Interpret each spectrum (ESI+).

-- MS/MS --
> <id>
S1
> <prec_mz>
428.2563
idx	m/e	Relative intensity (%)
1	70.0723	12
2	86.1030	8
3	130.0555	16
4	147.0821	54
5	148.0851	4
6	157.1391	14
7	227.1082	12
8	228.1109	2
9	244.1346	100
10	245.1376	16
Best ion formula, uncertain: C19H34N5O6+. Some main peaks are unassigned, so the spectrum may be mixed. RT = 2.4 min

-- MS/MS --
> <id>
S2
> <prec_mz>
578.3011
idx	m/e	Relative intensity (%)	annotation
1	70.0736	14
2	110.0788	20
3	155.1005	17
4	185.1005	12
5	217.1279	74	C8H17N4O3+
6	229.1637	48	C10H21N4O2+
7	235.1279	26	C9H19N2O5+
8	245.1379	11
9	266.1345	37	C9H20N3O6+
10	314.1816	100
11	314.6624	40
12	315.1796	17
13	331.1719	15	C11H27N2O9+
14	332.1384	12	C8H22N5O9+
15	350.1493	12	C8H24N5O10+
16	363.1894	38	C14H27N4O7+
17	376.2018	16	C11H30N5O9+
18	419.7334	14
19	428.2268	24
20	500.2504	14
21	514.3007	12
22	573.3303	12
Best ion formula, uncertain: C24H44N5O11+. Another ion of the same compound would help confirm this. RT = 2.8 min

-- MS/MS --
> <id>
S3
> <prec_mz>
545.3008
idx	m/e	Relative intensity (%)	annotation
1	70.0723	7
2	74.0671	5
3	119.0880	25
4	153.1083	5
5	171.1192	7
6	181.1037	4
7	195.0829	12
8	199.1140	8
9	202.1251	9
10	212.1096	4
11	213.0936	10
12	215.1455	100	C15H19O+
13	216.1487	13
14	230.1199	89	C14H16NO2+
15	231.1232	11
16	252.1043	4
17	298.1834	7
18	316.1938	25
19	317.1971	5
20	331.1686	22	C11H27N2O9+
21	332.1716	5
22	527.2913	6
C23H41N6O9+; most likely C23H40N6O9 as [M+H]+. No structure assigned. This scan alone may not settle the call. RT = 2.5 min.
Ranked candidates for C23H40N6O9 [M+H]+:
CC(C)C(NC(=O)C1CCCN1C(=O)C(NC(=O)C(CCC(N)=O)NC(=O)C(N)C(C)O)C(C)O)C(=O)O (in silico): 0.18
other: 0.82

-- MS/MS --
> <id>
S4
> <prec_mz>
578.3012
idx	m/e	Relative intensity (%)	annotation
1	70.0733	7
2	120.0556	10	C6H6N3+
3	175.1162	10
4	185.1007	26
5	203.1115	15
6	217.1283	14	C8H17N4O3+
7	229.1639	100	C10H21N4O2+
8	230.1667	14
9	259.0847	16
10	267.1434	10
11	268.1399	15
12	312.2025	22
13	314.1816	17
14	332.1383	24	C8H22N5O9+
15	350.1494	24	C8H24N5O10+
16	358.1908	10	C11H28N5O8+
17	363.1892	7	C14H27N4O7+
18	376.2019	33	C11H30N5O9+
19	377.2057	8
20	428.2265	9
21	514.3017	24
22	515.3045	7
Best ion formula, uncertain: C24H44N5O11+. Another ion of the same compound would help confirm this. RT = 2.7 min

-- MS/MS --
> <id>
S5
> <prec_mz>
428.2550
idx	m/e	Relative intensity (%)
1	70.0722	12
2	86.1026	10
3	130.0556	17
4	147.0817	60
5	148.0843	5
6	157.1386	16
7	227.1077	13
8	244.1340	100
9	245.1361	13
Best ion formula, uncertain: C19H34N5O6+. Some main peaks are unassigned, so the spectrum may be mixed. RT = 2.3 min

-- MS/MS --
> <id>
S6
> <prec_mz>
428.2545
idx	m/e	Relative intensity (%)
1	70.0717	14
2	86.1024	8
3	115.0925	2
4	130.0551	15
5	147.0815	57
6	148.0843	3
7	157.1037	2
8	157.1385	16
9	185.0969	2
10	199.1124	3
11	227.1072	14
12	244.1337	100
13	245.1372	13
Best ion formula, uncertain: C19H34N5O6+. Some main peaks are unassigned, so the spectrum may be mixed. RT = 2.2 min

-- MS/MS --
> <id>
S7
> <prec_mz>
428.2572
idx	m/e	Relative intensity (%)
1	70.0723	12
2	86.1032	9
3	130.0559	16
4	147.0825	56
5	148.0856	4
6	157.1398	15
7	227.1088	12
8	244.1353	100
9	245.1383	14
Best ion formula, uncertain: C19H34N5O6+. RT = 2.4 min

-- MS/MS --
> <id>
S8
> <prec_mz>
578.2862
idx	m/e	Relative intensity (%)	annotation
1	120.0537	13
2	173.1343	27
3	175.1139	10
4	185.0976	27	C13H13O+
5	201.1294	12
6	203.1087	15
7	229.1604	100
8	230.1636	12
9	231.1023	22	C14H15O3+
10	241.0880	17
11	259.0935	24
12	267.1398	9
13	268.1365	14	C14H22NO2S+
14	310.1096	17
15	312.1972	23
16	328.1206	30
17	332.1330	26	C14H22NO8+
18	346.1312	17
19	350.1437	22	C14H24NO9+
20	376.1963	35
21	428.2204	15
22	514.2948	22
C24H44N5O9S+; most likely C24H43N5O9S as [M+H]+. No structure assigned. This scan alone may not settle the call. RT = 2.4 min

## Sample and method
Source: Staphylococcus aureus
MS platform: maXis
Preparation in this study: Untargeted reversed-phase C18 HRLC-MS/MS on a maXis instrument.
Sample metadata: method: RP-C18 untargeted LC-MS/MS, maXis; medium: RPMI
Dataset: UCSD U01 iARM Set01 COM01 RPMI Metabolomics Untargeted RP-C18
